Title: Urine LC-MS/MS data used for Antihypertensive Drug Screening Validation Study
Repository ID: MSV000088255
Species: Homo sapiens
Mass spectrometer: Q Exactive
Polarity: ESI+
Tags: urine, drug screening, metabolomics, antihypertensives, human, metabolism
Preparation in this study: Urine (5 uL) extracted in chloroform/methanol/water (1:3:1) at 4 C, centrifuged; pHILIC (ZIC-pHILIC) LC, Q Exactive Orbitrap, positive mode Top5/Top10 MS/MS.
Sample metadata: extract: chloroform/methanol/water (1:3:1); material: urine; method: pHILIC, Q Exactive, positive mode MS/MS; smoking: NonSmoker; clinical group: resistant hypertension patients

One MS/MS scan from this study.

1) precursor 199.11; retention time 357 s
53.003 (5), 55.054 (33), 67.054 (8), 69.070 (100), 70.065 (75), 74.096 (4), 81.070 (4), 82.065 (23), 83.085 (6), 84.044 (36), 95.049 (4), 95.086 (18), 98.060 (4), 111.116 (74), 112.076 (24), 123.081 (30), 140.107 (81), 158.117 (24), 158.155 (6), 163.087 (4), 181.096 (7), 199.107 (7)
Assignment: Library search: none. No confident formula. Low-mass fragments fit 140.107 C8H14NO+, 123.081 C8H11O+, 111.116 C8H15+, 95.086 C7H11+, 83.085 C6H11+, 69.070 C5H9+, 67.054 C5H7+, 55.054 C4H7+.
